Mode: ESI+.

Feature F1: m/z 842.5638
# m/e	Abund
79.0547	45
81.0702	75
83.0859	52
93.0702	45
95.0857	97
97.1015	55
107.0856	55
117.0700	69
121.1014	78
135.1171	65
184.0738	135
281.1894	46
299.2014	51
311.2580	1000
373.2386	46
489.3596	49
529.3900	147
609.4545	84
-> Fragments with one fitting formula: 135.1171 C10H15+, 121.1014 C9H13+, 117.0700 C9H9+, 107.0856 C8H11+, 97.1015 C7H13+, 95.0857 C7H11+, 83.0859 C6H11+, 81.0702 C6H9+. Elutes at 655 s.

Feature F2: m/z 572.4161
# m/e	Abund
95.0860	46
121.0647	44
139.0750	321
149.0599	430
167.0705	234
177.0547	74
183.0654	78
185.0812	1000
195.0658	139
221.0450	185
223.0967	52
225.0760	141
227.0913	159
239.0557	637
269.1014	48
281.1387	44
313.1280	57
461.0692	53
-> C31H58NO8+; most likely C31H54O8 as [M+NH4]+. No structure assigned. Elutes at 690 s.
Assigned peaks: m/z 95.0860 C7H11+; m/z 121.0647 C8H9O+; m/z 139.0750 C8H11O2+; m/z 149.0599 C9H9O2+; m/z 167.0705 C9H11O3+; m/z 177.0547 C10H9O3+; m/z 183.0654 C9H11O4+; m/z 185.0812 C9H13O4+; m/z 195.0658 C10H11O4+; m/z 221.0450 C11H9O5+; m/z 223.0967 C12H15O4+; m/z 225.0760 C11H13O5+; m/z 227.0913 C11H15O5+; m/z 239.0557 C11H11O6+; m/z 269.1014 C13H17O6+; m/z 281.1387 C15H21O5+; m/z 313.1280 C15H21O7+

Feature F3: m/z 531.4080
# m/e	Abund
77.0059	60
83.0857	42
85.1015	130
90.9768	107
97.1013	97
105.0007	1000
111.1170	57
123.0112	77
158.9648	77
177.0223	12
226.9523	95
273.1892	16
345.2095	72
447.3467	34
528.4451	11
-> Likely CCCCCCCCCCCCOC(=O)CCSCCC(=O)OCCCCCCC(O)CCCCC or a close isomer (C30H58O5S, [M+H]+). Likely class: Carboxylic acids and derivatives. Elutes at 760 s.
Assigned peaks: m/z 77.0059 C2H5OS+; m/z 83.0857 C6H11+; m/z 85.1015 C6H13+; m/z 97.1013 C7H13+; m/z 105.0007 C3H5O2S+; m/z 111.1170 C8H15+; m/z 123.0112 C3H7O3S+; m/z 345.2095 C18H33O4S+
Candidates for C30H58O5S [M+H]+, with the chance of each: Didodecyl 3,3'-sulphinylbispropionate, CCCCCCCCCCCCOC(=O)CC[S+]([O-])CCC(=O)OCCCCCCCCCCCC (0.20); CCCCCCCCCCCCOC(=O)CCSCC(O)C(=O)OCCCCCCCCCCCC (0.07); CCCCCCCCCCCCOC(=O)CCSCCC(=O)OCCCCCCCCCCCCO (in silico) (0.06); CCCCCCCCCCCCOC(=O)CCSCCC(=O)OCCCCCCC(O)CCCCC (0.05); not listed (0.62)

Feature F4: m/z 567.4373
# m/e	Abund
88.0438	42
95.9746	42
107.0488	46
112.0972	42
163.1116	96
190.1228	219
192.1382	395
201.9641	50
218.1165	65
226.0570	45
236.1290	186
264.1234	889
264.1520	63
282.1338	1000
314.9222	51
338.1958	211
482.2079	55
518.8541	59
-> Candidate ion formulas, none certain: C32H59N2O6+ 0.86. Under C32H59N2O6+: peaks explained: 338.1958 C18H28NO5+, 282.1338 C14H20NO5+, 264.1234 C14H18NO4+, 236.1290 C13H18NO3+, 192.1382 C12H18NO+, 190.1228 C12H16NO+, 163.1116 C11H15O+, 107.0488 C7H7O+. Elutes at 691 s.

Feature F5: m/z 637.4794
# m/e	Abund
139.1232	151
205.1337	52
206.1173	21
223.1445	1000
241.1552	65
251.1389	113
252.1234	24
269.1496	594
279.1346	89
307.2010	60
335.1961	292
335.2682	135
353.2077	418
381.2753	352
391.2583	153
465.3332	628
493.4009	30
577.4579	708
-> C36H65N2O7+; most likely C36H64N2O7 as [M+H]+. No structure assigned. This ion alone may not settle the call. Elutes at 728 s.
Assigned peaks: m/z 139.1232 C8H15N2+; m/z 205.1337 C12H17N2O+; m/z 223.1445 C12H19N2O2+; m/z 241.1552 C12H21N2O3+; m/z 251.1389 C13H19N2O3+; m/z 269.1496 C13H21N2O4+; m/z 279.1346 C14H19N2O4+; m/z 335.1961 C18H27N2O4+; m/z 353.2077 C18H29N2O5+; m/z 381.2753 C21H37N2O4+; m/z 391.2583 C22H35N2O4+; m/z 465.3332 C26H45N2O5+; m/z 577.4579 C34H61N2O5+

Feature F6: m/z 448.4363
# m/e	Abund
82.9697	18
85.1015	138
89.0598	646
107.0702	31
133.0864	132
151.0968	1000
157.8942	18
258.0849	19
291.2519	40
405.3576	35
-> C26H58NO4+; most likely C26H54O4 as [M+NH4]+. No structure assigned. Likely class: Organooxygen compounds. Elutes at 695 s.
Assigned peaks: m/z 85.1015 C6H13+; m/z 151.0968 C6H15O4+
Candidates for C26H54O4 [M+NH4]+, with the chance of each: 2-[2-(2-icosoxyethoxy)ethoxy]ethanol, CCCCCCCCCCCCCCCCCCCCOCCOCCOCCO (0.30); 1-[2-[2-(2-decoxyethoxy)ethoxy]ethoxy]decane, CCCCCCCCCCOCCOCCOCCOCCCCCCCCCC (0.30); CC(C)CCCC(C)CCCC(C)CCCC(C)CCOCCOCCOCCO (0.05); CC(C)CCCC(C)CCOCCOCCOCCOCCC(C)CCCC(C)C (0.04); not listed (0.31)

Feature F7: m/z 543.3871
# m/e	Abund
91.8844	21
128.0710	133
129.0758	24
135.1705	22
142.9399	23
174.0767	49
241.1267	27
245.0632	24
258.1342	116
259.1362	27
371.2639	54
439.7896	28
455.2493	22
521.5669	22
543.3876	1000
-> Fragments with one fitting formula: 174.0767 C7H12NO4+, 128.0710 C6H10NO2+. Elutes at 687 s.

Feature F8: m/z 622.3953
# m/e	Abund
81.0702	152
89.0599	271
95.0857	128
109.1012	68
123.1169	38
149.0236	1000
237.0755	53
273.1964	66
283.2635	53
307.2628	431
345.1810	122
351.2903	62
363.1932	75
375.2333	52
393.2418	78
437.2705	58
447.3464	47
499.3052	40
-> Fragments with one fitting formula: 109.1012 C8H13+, 95.0857 C7H11+, 89.0599 C4H9O2+, 81.0702 C6H9+. Commonly read as 89.0599 (polyethylene glycol unit), though other structures fit. Elutes at 677 s.

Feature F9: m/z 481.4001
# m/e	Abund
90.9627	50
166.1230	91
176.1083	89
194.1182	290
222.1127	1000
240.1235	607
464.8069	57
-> C28H53N2O4+; most likely C28H49NO4 as [M+NH4]+. No structure assigned. Elutes at 718 s.
Assigned peaks: m/z 166.1230 C10H16NO+; m/z 194.1182 C11H16NO2+; m/z 222.1127 C12H16NO3+; m/z 240.1235 C12H18NO4+

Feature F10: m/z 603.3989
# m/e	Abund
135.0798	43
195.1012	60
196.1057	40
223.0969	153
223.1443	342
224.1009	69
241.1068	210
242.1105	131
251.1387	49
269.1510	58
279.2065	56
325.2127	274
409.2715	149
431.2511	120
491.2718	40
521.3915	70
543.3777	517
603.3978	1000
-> C32H56N2NaO7+; most likely C32H56N2O7 as [M+Na]+. No structure assigned. A better scan would help confirm this. Elutes at 679 s.
Assigned peaks: m/z 135.0798 C9H11O+; m/z 195.1012 C11H15O3+; m/z 223.0969 C12H15O4+; m/z 223.1443 C12H19N2O2+; m/z 241.1068 C12H17O5+; m/z 251.1387 C13H19N2O3+; m/z 269.1510 C16H22NaO2+; m/z 279.2065 C16H27N2O2+; m/z 325.2127 C17H29N2O4+; m/z 431.2511 C22H36N2NaO5+; m/z 491.2718 C24H40N2NaO7+; m/z 521.3915 C28H54N2NaO5+; m/z 543.3777 C30H52N2NaO5+; m/z 603.3978 precursor

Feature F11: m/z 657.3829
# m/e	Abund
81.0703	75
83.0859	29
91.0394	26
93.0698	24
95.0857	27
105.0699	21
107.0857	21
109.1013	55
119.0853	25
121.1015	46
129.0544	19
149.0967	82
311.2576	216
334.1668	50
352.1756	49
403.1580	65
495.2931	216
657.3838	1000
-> Fragments with one fitting formula: 149.0967 C10H13O+, 129.0544 C6H9O3+, 121.1015 C9H13+, 119.0853 C9H11+, 109.1013 C8H13+, 107.0857 C8H11+, 105.0699 C8H9+, 95.0857 C7H11+, 93.0698 C7H9+, 91.0394 C3H7O3+, 83.0859 C6H11+, 81.0703 C6H9+. Elutes at 645 s.

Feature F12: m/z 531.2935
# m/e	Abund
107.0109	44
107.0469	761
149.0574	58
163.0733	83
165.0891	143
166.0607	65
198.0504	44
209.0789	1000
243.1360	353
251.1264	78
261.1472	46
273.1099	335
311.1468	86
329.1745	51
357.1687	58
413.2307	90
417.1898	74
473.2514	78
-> Ion formula probably C28H44NaO8+. Elutes at 654 s.
Assigned peaks: m/z 107.0109 C4H4NaO2+; m/z 107.0469 C5H8NaO+; m/z 149.0574 C7H10NaO2+; m/z 163.0733 C8H12NaO2+; m/z 165.0891 C8H14NaO2+; m/z 209.0789 C9H14NaO4+; m/z 243.1360 C14H20NaO2+; m/z 251.1264 C12H20NaO4+; m/z 261.1472 C14H22NaO3+; m/z 273.1099 C14H18NaO4+; m/z 311.1468 C14H24NaO6+; m/z 329.1745 C20H25O4+; m/z 357.1687 C19H26NaO5+; m/z 413.2307 C23H34NaO5+; m/z 417.1898 C21H30NaO7+; m/z 473.2514 C25H38NaO7+

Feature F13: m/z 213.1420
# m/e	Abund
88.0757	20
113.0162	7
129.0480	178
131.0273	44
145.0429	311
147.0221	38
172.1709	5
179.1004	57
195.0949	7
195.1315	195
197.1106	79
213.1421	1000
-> Neutral losses: H2O to 195.1315. Elutes at 775 s.

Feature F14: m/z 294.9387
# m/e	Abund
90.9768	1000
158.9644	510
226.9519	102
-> Reads as inorganic or metal-containing ion. Elutes at 737 s.

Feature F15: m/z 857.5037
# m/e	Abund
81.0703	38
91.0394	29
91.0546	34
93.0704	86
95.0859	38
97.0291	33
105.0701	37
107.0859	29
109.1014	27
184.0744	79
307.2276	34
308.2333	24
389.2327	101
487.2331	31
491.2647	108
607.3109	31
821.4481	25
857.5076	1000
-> Fragments with one fitting formula: 109.1014 C8H13+, 107.0859 C8H11+, 105.0701 C8H9+, 97.0291 C5H5O2+, 95.0859 C7H11+, 93.0704 C7H9+, 91.0546 C7H7+, 91.0394 C3H7O3+, 81.0703 C6H9+. Commonly read as 91.0546 (benzyl or tropylium), though other structures fit. Elutes at 646 s.

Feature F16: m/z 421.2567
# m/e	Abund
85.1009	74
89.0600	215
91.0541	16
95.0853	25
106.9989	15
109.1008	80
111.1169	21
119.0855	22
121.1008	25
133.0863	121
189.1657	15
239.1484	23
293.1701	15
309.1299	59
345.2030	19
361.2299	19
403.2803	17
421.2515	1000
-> Fragments with one fitting formula: 133.0863 C6H13O3+, 121.1008 C9H13+, 119.0855 C9H11+, 111.1169 C8H15+, 109.1008 C8H13+, 95.0853 C7H11+, 91.0541 C7H7+, 89.0600 C4H9O2+, 85.1009 C6H13+. Commonly read as 133.0863 (polyethylene glycol unit), 89.0600 (polyethylene glycol unit), though other structures fit. Candidate ion formulas, none certain: C22H38NaO6+ 0.29. Elutes at 654 s.

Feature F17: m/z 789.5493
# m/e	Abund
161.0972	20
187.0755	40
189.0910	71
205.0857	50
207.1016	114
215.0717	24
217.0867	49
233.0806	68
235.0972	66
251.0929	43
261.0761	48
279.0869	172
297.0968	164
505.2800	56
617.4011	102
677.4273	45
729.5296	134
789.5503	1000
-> Ion formula probably C44H78NaO10+. Elutes at 717 s.
Assigned peaks: m/z 161.0972 C11H13O+; m/z 187.0755 C12H11O2+; m/z 189.0910 C12H13O2+; m/z 205.0857 C12H13O3+; m/z 207.1016 C12H15O3+; m/z 217.0867 C13H13O3+; m/z 233.0806 C13H13O4+; m/z 235.0972 C13H15O4+; m/z 261.0761 C14H13O5+; m/z 279.0869 C14H15O6+; m/z 297.0968 C14H17O7+; m/z 729.5296 C42H74NaO8+; m/z 789.5503 precursor

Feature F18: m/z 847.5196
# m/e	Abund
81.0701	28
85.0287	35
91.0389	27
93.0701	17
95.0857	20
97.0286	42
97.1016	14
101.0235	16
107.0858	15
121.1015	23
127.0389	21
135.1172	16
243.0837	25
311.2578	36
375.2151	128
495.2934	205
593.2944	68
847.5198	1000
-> Fragments with one fitting formula: 135.1172 C10H15+, 127.0389 C6H7O3+, 121.1015 C9H13+, 107.0858 C8H11+, 101.0235 C4H5O3+, 97.1016 C7H13+, 97.0286 C5H5O2+, 95.0857 C7H11+, 93.0701 C7H9+, 91.0389 C3H7O3+, 85.0287 C4H5O2+, 81.0701 C6H9+. Elutes at 653 s.

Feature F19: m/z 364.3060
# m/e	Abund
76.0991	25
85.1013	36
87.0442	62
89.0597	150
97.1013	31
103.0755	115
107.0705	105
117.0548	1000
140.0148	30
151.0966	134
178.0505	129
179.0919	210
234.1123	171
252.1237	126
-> [M+NH4]+ of C19H38O5; a weak lead is methyl 2-[2-(2-dodecoxyethoxy)ethoxy]acetate, CCCCCCCCCCCCOCCOCCOCC(=O)OC or something close to it. Elutes at 672 s.
Assigned peaks: m/z 87.0442 C4H7O2+; m/z 103.0755 C5H11O2+; m/z 107.0705 C4H11O3+; m/z 117.0548 C5H9O3+; m/z 151.0966 C6H15O4+; m/z 179.0919 C7H15O5+
Candidates for C19H38O5 [M+NH4]+, with the chance of each: methyl 2-[2-(2-dodecoxyethoxy)ethoxy]acetate, CCCCCCCCCCCCOCCOCCOCC(=O)OC (0.53); not listed (0.47)

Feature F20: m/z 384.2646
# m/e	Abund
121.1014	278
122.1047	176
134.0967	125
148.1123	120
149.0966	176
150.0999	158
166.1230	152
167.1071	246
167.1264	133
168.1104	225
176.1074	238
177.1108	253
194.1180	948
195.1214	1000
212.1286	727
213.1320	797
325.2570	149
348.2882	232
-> Neutral losses: HCl to 348.2882. Fragments with one fitting formula: 167.1071 C10H15O2+, 166.1230 C10H16NO+, 149.0966 C10H13O+, 148.1123 C10H14N+, 134.0967 C9H12N+, 121.1014 C9H13+. Elutes at 653 s.

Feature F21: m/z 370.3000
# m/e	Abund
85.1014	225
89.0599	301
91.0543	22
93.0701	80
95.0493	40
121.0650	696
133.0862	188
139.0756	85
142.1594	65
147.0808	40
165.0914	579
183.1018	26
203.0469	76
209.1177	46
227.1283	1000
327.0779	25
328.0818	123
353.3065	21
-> Fragments with one fitting formula: 165.0914 C10H13O2+, 142.1594 C9H20N+, 139.0756 C8H11O2+, 133.0862 C6H13O3+, 121.0650 C8H9O+, 93.0701 C7H9+, 89.0599 C4H9O2+, 85.1014 C6H13+. Commonly read as 133.0862 (polyethylene glycol unit), 89.0599 (polyethylene glycol unit), though other structures fit. Elutes at 644 s.

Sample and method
Source: Pseudo-nitzschia subpacifica
Mass spectrometer: Q-Exactive
Preparation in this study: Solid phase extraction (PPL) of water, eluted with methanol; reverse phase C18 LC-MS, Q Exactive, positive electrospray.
Material: culture dissolved organic matter
Extract: unfiltered
Data set: Pseudonitzschia Metabolomes
